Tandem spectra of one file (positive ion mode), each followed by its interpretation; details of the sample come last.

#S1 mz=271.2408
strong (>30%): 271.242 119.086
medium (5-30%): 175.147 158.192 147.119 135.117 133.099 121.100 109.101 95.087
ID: Composition C20H31+; not identified further. This ion alone may not settle the call. It comes off at 4.4 min.

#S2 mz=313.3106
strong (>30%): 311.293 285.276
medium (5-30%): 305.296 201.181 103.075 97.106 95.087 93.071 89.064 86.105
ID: Ion formula probably C20H41O2+. It comes off at 8.6 min.

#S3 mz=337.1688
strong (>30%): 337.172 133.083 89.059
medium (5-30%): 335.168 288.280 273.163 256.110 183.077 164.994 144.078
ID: By mass alone: 89.059 C4H9O2+. Commonly read as 89.059 (polyethylene glycol unit), though other structures fit. It comes off at 2.2 min.

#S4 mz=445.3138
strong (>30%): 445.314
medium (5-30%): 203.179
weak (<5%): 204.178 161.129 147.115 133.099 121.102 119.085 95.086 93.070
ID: Tentatively CCCCCCCCCCOCCOCCOCCOCCOCCOCCO or a related isomer (C22H46O7, [M+Na]+). Class: Organooxygen compounds. This ion alone may not settle the call. It comes off at 3.9 min.
Peaks: 93.070 C7H9+ | 95.086 C7H11+ | 119.085 C9H11+ | 203.179 C15H23+ | 445.314 C22H46NaO7+ (precursor)

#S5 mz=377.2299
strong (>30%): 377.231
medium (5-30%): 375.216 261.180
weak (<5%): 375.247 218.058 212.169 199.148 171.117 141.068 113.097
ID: Ion formula probably C22H33O5+. This scan alone may not settle the call. It comes off at 2.8 min.

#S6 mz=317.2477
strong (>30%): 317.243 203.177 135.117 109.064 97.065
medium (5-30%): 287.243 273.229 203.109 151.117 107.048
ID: By mass alone: 135.117 C10H15+, 97.065 C6H9O+. Candidate ion formulas, none certain: C21H33O2+ 0.37. It comes off at 3.7 min.

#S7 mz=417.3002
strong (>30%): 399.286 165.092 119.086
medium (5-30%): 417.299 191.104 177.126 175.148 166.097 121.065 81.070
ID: Ion formula probably C26H41O4+. It comes off at 3.6 min.
Peaks: 81.070 C6H9+ | 119.086 C9H11+ | 121.065 C8H9O+ | 165.092 C10H13O2+ | 175.148 C13H19+ | 417.299 C26H41O4+ (precursor)

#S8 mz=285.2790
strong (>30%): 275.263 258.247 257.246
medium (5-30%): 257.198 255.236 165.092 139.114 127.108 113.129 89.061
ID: Composition C18H37O2+; not identified further. Some main peaks are unassigned, so the spectrum may be mixed. It comes off at 7.9 min.

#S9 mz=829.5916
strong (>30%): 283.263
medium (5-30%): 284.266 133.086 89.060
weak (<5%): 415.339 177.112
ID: Tentatively CCCCCCCCCCCCCCCC(=O)OCCOCCOCCOCCOCCOCCOCCOCCOCCOCCOCCOCCOCCO or a related isomer (C42H84O15, [M+H]+). It comes off at 5.4 min.
Possible structures for C42H84O15 [M+H]+ (probability): CCCCCCCCCCCCCCCC(=O)OCCOCCOCCOCCOCCOCCOCCOCCOCCOCCOCCOCCOCCO 0.65 | other 0.35
Peaks: 89.060 C4H9O2+ | 133.086 C6H13O3+ | 177.112 C8H17O4+ | 283.263 C18H35O2+

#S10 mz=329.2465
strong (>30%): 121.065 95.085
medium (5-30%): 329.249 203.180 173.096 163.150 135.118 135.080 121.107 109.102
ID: Ion C22H33O2+, likely [M+H]+ of C22H32O2; structure open. It comes off at 3.8 min.
Possible structures for C22H32O2 [M+H]+ (probability): CC(CO)C1CCC2C3CCC4=CC(=O)C=CC4(C)C3CCC12C 0.38 | CC12C=CC(=O)C=C1CCC1C2CCC2(C)C(CCCO)CCC12 0.16 | COCC1C(C)CC2C3CCC4=CC(=O)C=CC4(C)C3CCC12C 0.09 | other 0.37
Peaks: 95.085 C7H11+ | 121.065 C8H9O+ | 135.080 C9H11O+ | 173.096 C12H13O+ | 203.180 C15H23+ | 329.249 C22H33O2+ (precursor)

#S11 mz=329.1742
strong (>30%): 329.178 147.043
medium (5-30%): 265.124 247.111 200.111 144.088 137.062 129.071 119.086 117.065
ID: By mass alone: 119.086 C9H11+. It comes off at 2.8 min.

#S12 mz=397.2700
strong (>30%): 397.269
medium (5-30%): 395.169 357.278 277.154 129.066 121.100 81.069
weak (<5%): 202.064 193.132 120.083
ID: By mass alone: 129.066 C5H9N2O2+, 81.069 C6H9+. It comes off at 3.0 min.

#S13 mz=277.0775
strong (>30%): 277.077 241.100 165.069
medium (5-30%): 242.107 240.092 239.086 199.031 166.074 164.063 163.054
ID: Likely (2-Chlorophenyl)diphenylmethanol, OC(c1ccccc1)(c1ccccc1)c1ccccc1Cl (C19H15ClO, [M+H-H2O]+). Class: Triphenyl compounds. It comes off at 3.3 min.
Possible structures for C19H15ClO [M+H-H2O]+ (probability): (2-Chlorophenyl)diphenylmethanol, OC(c1ccccc1)(c1ccccc1)c1ccccc1Cl 0.75 | other 0.25
Peaks: 163.054 C13H7+ | 165.069 C13H9+ | 199.031 C13H8Cl+ (C6H6 lost) | 241.100 C19H13+ (HCl lost) | 277.077 C19H14Cl+ (precursor)

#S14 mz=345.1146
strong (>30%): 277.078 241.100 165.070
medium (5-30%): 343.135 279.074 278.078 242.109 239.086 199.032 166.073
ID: Likely clotrimazole, Clc1ccccc1C(c1ccccc1)(c1ccccc1)n1ccnc1 (C22H17ClN2, [M+H]+). Class: Triphenyl compounds. It comes off at 3.2 min.
Possible structures for C22H17ClN2 [M+H]+ (probability): clotrimazole, Clc1ccccc1C(c1ccccc1)(c1ccccc1)n1ccnc1 0.83 | TRA, Clc1ccccc1C(c1ccccc1)(c1ccccc1)n1cccn1 0.09 | other 0.08
Peaks: 165.070 C13H9+ | 239.086 C19H11+ | 241.100 C19H13+ | 242.109 C19H14+• | 277.078 C19H14Cl+ from *C(c1ccccc1)(c1ccccc1)c1ccccc1Cl

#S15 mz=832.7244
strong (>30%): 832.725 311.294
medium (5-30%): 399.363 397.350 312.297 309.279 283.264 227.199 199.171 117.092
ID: By mass alone: 117.092 C6H13O2+. It comes off at 8.2 min.

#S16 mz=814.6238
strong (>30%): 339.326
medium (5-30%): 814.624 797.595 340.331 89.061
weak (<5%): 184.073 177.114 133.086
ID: Ion C42H88NO13+, likely [M+NH4]+ of C42H84O13; structure open. It comes off at 6.7 min.
Possible structures for C42H84O13 [M+NH4]+ (probability): CCCCCCCCCCCCCCCCCCCC(=O)OCCOCCOCCOCCOCCOCCOCCOCCOCCOCCOCCO (in silico) 0.19 | other 0.81
Peaks: 89.061 C4H9O2+ | 133.086 C6H13O3+ | 339.326 C22H43O2+ | 797.595 C42H85O13+ (NH3 lost) | 814.624 C42H88NO13+ (precursor)

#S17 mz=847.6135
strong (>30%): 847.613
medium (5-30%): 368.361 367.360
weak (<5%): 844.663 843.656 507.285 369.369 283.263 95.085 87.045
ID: By mass alone: 95.085 C7H11+. It comes off at 7.3 min.

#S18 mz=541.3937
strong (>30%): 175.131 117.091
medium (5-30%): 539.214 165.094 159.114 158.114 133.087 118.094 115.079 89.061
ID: Likely PPG (9), CC(O)COC(C)COC(C)COC(C)COC(C)COC(C)COC(C)COC(C)COC(C)CO (C27H56O10, [M+H]+). Class: Organooxygen compounds. It comes off at 3.0 min.
Possible structures for C27H56O10 [M+H]+ (probability): PPG (9), CC(O)COC(C)COC(C)COC(C)COC(C)COC(C)COC(C)COC(C)COC(C)CO 0.83 | other 0.17
Peaks: 117.091 C6H13O2+

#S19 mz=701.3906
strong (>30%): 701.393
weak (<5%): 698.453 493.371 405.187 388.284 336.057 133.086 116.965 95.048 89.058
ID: Composition C30H62NaO16+; not identified further. This ion alone may not settle the call. It comes off at 2.2 min.

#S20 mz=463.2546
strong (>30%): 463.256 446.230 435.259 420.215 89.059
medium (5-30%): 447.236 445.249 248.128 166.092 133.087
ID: Ion formula probably C23H35N4O6+. It comes off at 2.4 min.
Peaks: 248.128 C14H18NO3+ | 420.215 C21H30N3O6+ (C2H5N lost) | 435.259 C22H35N4O5+ (CO lost) | 446.230 C23H32N3O6+ (NH3 lost) | 463.256 C23H35N4O6+ (precursor)

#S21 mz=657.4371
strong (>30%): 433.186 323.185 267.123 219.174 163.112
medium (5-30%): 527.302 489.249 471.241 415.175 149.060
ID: [M+H]+ of C39H60O8; best candidate, uncertain: CC(C)(C)c1cc(CCC(=O)OCC(CO)(CO)COC(=O)CCc2cc(C(C)(C)C)c(O)c(C(C)(C)C)c2)cc(C(C)(C)C)c1O. Class: Benzene and substituted derivatives. It comes off at 5.9 min.
Possible structures for C39H60O8 [M+H]+ (probability): CC(C)(C)c1cc(CCC(=O)OCC(CO)(CO)COC(=O)CCc2cc(C(C)(C)C)c(O)c(C(C)(C)C)c2)cc(C(C)(C)C)c1O 0.62 | CC(C)(C)c1cc(CCC(=O)OCC(C)(COC(=O)CCc2cc(C(C)(C)C)c(O)c(C(C)(C)C)c2)C(O)O)cc(C(C)(C)C)c1O 0.07 | other 0.31
Peaks: 149.060 C9H9O2+ | 163.112 C11H15O+ | 219.174 C15H23O+ | 267.123 C14H19O5+ | 323.185 C18H27O5+ | 415.175 C23H27O7+ | 433.186 C23H29O8+ | 489.249 C27H37O8+ | 527.302 C31H43O7+

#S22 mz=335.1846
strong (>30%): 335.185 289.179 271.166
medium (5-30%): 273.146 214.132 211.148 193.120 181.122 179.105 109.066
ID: Ion formula probably C19H27O5+. It comes off at 2.8 min.

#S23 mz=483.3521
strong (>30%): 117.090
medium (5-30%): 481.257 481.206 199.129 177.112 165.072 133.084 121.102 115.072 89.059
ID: [M+H]+ of C24H50O9; best candidate, uncertain: PPG (8), CC(O)COC(C)COC(C)COC(C)COC(C)COC(C)COC(C)COC(C)CO. It comes off at 2.9 min.

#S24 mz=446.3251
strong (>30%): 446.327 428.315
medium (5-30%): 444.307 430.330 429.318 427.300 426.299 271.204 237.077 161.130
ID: Composition C27H44NO4+; not identified further. It comes off at 3.0 min.

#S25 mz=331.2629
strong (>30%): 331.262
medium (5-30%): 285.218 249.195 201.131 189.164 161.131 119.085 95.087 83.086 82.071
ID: Composition C22H35O2+; not identified further. It comes off at 6.9 min.

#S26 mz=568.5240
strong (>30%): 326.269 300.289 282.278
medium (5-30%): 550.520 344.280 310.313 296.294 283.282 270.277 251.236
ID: Not annotated. It comes off at 8.6 min.

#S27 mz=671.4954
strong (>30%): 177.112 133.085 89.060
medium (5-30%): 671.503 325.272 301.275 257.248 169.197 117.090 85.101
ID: Ion C34H71O12+, likely [M+H]+ of C34H70O12; structure open. Class: Organooxygen compounds. It comes off at 4.5 min.
Possible structures for C34H70O12 [M+H]+ (probability): CCCCCCCCCCCCOCCOCCOCCOCCOCCOCCOCCOCCOCCOCCOCCO 0.40 | other 0.60
Peaks: 85.101 C6H13+ | 89.060 C4H9O2+ | 117.090 C6H13O2+ | 133.085 C6H13O3+ | 177.112 C8H17O4+ | 257.248 C16H33O2+ | 301.275 C18H37O3+ | 325.272 C20H37O3+

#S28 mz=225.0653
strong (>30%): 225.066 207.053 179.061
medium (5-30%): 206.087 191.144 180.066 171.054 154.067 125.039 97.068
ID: Likely phenazine-1-carboxylic acid, O=C(O)c1cccc2nc3ccccc3nc12 (C13H8N2O2, [M+H]+). Class: Diazanaphthalenes. This scan alone may not settle the call. It comes off at 3.0 min.
Possible structures for C13H8N2O2 [M+H]+ (probability): phenazine-1-carboxylic acid, O=C(O)c1cccc2nc3ccccc3nc12 0.89 | other 0.11
Peaks: 179.061 C12H7N2+ (CH2O2 lost) | 225.066 C13H9N2O2+ (precursor)

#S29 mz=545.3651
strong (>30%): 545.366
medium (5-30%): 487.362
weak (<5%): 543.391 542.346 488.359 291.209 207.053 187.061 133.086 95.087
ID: Ion formula probably C27H54NaO9+. This spectrum alone may not be enough to confirm it. It comes off at 5.0 min.
Possible structures for C27H54O9 [M+Na]+ (probability): CCCCCCCCCCCCCOCCOCCOCCOCCOCCOCCOCC(=O)O 0.31 | other 0.69
Peaks: 133.086 C6H13O3+ | 545.366 C27H54NaO9+ (precursor)

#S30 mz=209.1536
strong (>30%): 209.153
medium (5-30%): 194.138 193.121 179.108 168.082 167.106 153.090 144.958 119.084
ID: Composition C13H21O2+; not identified further. This scan alone may not settle the call. It comes off at 3.7 min.

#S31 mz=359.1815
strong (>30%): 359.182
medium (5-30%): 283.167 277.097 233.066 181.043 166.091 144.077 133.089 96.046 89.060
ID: By mass alone: 89.060 C4H9O2+. Commonly read as 89.060 (polyethylene glycol unit), though other structures fit. It comes off at 2.2 min.

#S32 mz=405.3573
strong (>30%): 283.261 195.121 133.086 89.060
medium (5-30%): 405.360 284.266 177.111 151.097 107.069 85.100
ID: Tentatively 2-[2-[2-(2-pentadecoxyethoxy)ethoxy]ethoxy]ethanol, CCCCCCCCCCCCCCCOCCOCCOCCOCCO or a related isomer (C23H48O5, [M+H]+). Class: Organooxygen compounds. It comes off at 6.0 min.
Possible structures for C23H48O5 [M+H]+ (probability): 2-[2-[2-(2-pentadecoxyethoxy)ethoxy]ethoxy]ethanol, CCCCCCCCCCCCCCCOCCOCCOCCOCCO 0.66 | other 0.34
Peaks: 107.069 C4H11O3+ | 151.097 C6H15O4+ | 195.121 C8H19O5+ | 405.360 C23H49O5+ (precursor)

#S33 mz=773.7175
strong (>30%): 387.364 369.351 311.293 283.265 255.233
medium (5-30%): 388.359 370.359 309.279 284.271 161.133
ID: Ion formula probably C54H93O2+. This ion alone may not settle the call. It comes off at 8.9 min.
Peaks: 161.133 C12H17+ | 255.233 C16H31O2+ | 309.279 C20H37O2+ | 311.293 C20H39O2+ | 369.351 C27H45+ | 370.359 C27H46+• | 387.364 C27H47O+

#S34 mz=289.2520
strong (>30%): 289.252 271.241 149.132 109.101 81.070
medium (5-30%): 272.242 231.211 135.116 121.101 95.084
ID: Ion C20H33O+, likely [M+H]+ of C20H32O; structure open. It comes off at 4.4 min.
Peaks: 81.070 C6H9+ | 109.101 C8H13+ | 121.101 C9H13+ | 135.116 C10H15+ | 149.132 C11H17+ | 231.211 C17H27+ (C3H6O lost) | 271.241 C20H31+ (H2O lost) | 289.252 C20H33O+ (precursor)

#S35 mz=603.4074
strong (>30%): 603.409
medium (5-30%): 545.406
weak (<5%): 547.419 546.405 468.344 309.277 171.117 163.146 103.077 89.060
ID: Tentatively CCCCCCCCCCCCCC(=O)OCCOCCOCCOCCOCCOCCOCCOCCO or a related isomer (C30H60O10, [M+Na]+). This ion alone may not settle the call. It comes off at 5.2 min.
Peaks: 89.060 C4H9O2+ | 171.117 C13H15+ | 545.406 C30H57O8+ (H3NaO2 lost) | 603.409 C30H60NaO10+ (precursor)

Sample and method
Source: Homo sapiens
Instrument: maXis
Run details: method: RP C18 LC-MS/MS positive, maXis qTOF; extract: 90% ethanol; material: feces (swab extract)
Title: AMG 500 antibiotics 09222016
Accession: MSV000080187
